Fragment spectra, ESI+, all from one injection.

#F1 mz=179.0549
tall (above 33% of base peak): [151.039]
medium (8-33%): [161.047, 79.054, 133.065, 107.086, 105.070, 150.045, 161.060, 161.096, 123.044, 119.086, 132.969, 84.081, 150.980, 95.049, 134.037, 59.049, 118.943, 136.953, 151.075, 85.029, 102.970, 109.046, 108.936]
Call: By mass alone: 85.029 C4H5O2+, 59.049 C3H7O+. Formula: undetermined. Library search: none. RT 150 s.

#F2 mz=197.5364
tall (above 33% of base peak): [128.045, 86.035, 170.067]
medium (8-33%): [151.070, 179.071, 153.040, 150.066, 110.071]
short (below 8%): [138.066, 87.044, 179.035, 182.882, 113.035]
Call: Formula: undetermined. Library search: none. RT 150 s.

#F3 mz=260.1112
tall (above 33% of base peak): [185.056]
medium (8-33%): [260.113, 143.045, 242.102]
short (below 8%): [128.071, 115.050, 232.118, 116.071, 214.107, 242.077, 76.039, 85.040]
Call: Mass differences fit H2O to 242.102. By mass alone: 128.071 C6H10NO2+. Formula: undetermined. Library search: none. RT 151 s.

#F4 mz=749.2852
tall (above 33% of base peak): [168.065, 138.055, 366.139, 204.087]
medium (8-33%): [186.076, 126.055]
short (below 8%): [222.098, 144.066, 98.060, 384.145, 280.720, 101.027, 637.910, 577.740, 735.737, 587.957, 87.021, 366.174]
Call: Tentatively CC(=O)NC1C(OC2C(CO)OC(OC3C(O)C(CO)OC(O)C3NC(C)=O)C(O)C2O)OC(CO)C(OC2OC(CO)C(O)C(O)C2O)C1O or a related isomer (C28H48N2O21, [M+H]+). Likely class: Organooxygen compounds. Estimated probability 0.53. RT 152 s.
Fragment ions: 366.139: C14H24NO10+; 222.098: C8H16NO6+; 204.087: C8H14NO5+; 186.076: C8H12NO4+; 168.065: C8H10NO3+; 144.066: C6H10NO3+; 138.055: C7H8NO2+; 126.055: C6H8NO2+

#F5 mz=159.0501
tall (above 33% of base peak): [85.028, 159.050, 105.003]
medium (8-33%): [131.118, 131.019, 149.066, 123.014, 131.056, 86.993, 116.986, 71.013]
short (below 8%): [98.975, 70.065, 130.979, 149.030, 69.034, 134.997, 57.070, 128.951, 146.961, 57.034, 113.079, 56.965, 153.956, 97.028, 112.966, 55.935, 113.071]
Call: Mass differences fit CO to 131.056, C2H4 to 131.019. Formula: undetermined. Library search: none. RT 155 s.

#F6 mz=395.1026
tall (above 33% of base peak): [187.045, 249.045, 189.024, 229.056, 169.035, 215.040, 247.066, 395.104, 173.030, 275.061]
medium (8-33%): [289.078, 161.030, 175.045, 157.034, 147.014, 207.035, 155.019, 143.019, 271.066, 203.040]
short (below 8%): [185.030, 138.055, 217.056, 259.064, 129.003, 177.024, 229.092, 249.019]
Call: Mass differences fit C6H10O4 to 249.045, C6H12O6 to 215.040. By mass alone: 138.055 C7H8NO2+. Formula: undetermined. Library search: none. RT 155 s.

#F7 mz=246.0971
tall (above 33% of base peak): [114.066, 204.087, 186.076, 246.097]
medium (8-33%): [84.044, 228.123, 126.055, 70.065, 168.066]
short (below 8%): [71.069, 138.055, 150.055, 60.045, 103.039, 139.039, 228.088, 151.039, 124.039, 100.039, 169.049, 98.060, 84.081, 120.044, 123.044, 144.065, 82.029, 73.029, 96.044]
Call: Ion formula C10H16NO6+; adduct and structure open. Likely class: Organooxygen compounds. Estimated probability 0.99. RT 157 s.
Fragment ions: 246.097: C10H16NO6+ (precursor); 204.087: C8H14NO5+ loss of C2H2O; 186.076: C8H12NO4+ loss of C2H4O2; 168.066: C8H10NO3+ loss of C2H6O3; 150.055: C8H8NO2+ loss of C2H8O4; 138.055: C7H8NO2+ loss of C3H8O4; 126.055: C6H8NO2+ loss of C4H8O4; 84.044: C4H6NO+ loss of C6H10O5; 70.065: C4H8N+ loss of C6H8O6
Ranked candidates for C10H15NO6 [M+H]+: 0.07 CC(=O)OCC1OC2OC(C)=NC2C(O)C1O; 0.04 CC(=O)OC1C(O)C(CO)OC2OC(C)=NC21; 0.89 none of these

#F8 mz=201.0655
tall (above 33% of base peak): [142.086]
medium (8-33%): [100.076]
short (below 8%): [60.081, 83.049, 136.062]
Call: Formula: undetermined. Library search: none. RT 157 s.

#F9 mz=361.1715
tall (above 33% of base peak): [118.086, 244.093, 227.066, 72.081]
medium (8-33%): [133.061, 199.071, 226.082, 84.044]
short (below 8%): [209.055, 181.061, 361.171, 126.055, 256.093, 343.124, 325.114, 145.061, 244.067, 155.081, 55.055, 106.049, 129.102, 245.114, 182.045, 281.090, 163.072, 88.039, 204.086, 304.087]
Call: Tentatively Asp-Gln-Val, CC(C)C(NC(=O)C(CCC(N)=O)NC(=O)C(N)CC(=O)O)C(=O)O or a related isomer (C14H24N4O7, [M+H]+). Estimated probability 0.50. RT 158 s.
Fragment ions: 361.171: C14H25N4O7+ (precursor); 244.093: C9H14N3O5+ loss of C5H11NO2; 227.066: C9H11N2O5+ loss of C5H14N2O2; 226.082: C9H12N3O4+ loss of C5H13NO3; 199.071: C8H11N2O4+ loss of C6H14N2O3; 181.061: C8H9N2O3+ loss of C6H16N2O4; 133.061: C4H9N2O3+; 118.086: C5H12NO2+; 84.044: C4H6NO+; 72.081: C4H10N+

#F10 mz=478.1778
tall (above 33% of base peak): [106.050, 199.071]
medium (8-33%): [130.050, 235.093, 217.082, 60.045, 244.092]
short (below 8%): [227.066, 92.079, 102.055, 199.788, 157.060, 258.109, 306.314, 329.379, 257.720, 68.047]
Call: Ion formula probably C17H28N5O11+. Estimated probability 0.51. RT 159 s.
Fragment ions: 258.109: C10H16N3O5+; 244.092: C9H14N3O5+; 235.093: C8H15N2O6+; 227.066: C9H11N2O5+; 217.082: C8H13N2O5+; 199.071: C8H11N2O4+; 157.060: C6H9N2O3+; 130.050: C5H8NO3+; 106.050: C3H8NO3+; 102.055: C4H8NO2+; 60.045: C2H6NO+

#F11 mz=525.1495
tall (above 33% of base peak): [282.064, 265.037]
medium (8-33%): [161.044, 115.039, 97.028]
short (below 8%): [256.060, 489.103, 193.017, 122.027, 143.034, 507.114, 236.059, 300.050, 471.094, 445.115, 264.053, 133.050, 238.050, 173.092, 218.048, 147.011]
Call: By mass alone: 161.044 C6H9O5+, 115.039 C5H7O3+, 97.028 C5H5O2+. Formula: undetermined. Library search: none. RT 159 s.

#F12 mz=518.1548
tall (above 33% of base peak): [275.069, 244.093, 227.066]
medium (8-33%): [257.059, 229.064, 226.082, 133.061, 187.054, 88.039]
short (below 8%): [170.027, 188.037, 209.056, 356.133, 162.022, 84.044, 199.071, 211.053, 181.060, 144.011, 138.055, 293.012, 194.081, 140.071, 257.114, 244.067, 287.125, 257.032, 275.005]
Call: By mass alone: 88.039 C3H6NO2+, 84.044 C4H6NO+. Formula: undetermined. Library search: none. RT 160 s.

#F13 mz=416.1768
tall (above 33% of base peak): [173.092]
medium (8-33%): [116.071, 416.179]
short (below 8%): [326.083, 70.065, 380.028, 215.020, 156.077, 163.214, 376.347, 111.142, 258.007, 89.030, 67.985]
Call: By mass alone: 173.092 C7H13N2O3+, 116.071 C5H10NO2+. Candidate ion formulas, none certain: C16H26N5O8+ 0.12. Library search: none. RT 160 s.

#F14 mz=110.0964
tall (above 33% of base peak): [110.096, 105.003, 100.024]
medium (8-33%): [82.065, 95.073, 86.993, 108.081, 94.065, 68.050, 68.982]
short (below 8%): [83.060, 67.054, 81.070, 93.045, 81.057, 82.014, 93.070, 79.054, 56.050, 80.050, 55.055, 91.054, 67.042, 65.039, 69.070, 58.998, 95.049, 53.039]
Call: Ion C7H12N+, likely [M+H]+ of C7H11N; structure open. RT 161 s.

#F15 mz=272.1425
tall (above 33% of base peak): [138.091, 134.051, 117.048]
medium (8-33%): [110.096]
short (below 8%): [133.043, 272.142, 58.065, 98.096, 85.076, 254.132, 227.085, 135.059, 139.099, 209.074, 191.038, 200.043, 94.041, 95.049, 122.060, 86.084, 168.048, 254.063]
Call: Candidate ion formulas, none certain: C12H22N3O2S+ 0.90. The first would be C12H21N3O2S as [M+H]+. If C12H22N3O2S+: assigned ions: 138.091 C8H12NO+, 133.043 C4H9N2OS+, 117.048 C4H9N2S+, 110.096 C7H12N+, 58.065 C3H8N+. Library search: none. RT 162 s.

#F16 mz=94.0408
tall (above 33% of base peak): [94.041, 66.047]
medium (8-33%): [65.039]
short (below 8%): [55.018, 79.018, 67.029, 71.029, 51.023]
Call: Mass differences fit CO to 66.047. By mass alone: 79.018 C5H3O+, 65.039 C5H5+, 55.018 C3H3O+. Formula: undetermined. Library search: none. RT 163 s.

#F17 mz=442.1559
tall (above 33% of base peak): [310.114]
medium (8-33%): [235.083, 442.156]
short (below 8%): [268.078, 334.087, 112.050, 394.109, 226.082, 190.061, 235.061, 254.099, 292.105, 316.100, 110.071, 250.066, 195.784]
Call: Mass differences fit C5H8O4 to 310.114. Formula: undetermined. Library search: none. RT 163 s.

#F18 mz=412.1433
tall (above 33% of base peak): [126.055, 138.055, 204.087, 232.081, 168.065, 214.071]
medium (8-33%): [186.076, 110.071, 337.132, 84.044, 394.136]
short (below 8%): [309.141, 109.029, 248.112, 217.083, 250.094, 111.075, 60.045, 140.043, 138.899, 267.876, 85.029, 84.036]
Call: Ion C15H26NO12+, likely [M+H]+ of C15H25NO12; structure open. Estimated probability 0.76. RT 163 s.
Fragment ions: 248.112: C10H18NO6+ loss of C5H8O6; 232.081: C9H14NO6+ loss of C6H12O6; 214.071: C9H12NO5+ loss of C6H14O7; 204.087: C8H14NO5+; 186.076: C8H12NO4+; 168.065: C8H10NO3+; 138.055: C7H8NO2+; 126.055: C6H8NO2+; 109.029: C6H5O2+; 85.029: C4H5O2+; 84.044: C4H6NO+; 60.045: C2H6NO+

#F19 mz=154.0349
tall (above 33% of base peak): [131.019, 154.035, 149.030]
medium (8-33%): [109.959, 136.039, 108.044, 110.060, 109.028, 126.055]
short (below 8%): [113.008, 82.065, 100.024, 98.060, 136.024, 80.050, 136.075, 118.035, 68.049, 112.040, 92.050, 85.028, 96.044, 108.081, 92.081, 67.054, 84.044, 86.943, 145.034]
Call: Formula: undetermined. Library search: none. RT 164 s.

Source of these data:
Sample origin: Homo sapiens
Sample metadata: material: meconium; method: LC-MS/MS positive, data-dependent MS2 setting IE1
Study: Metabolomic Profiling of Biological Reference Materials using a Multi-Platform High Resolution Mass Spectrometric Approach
Tags: Metabolomics, Biofluid
Accession: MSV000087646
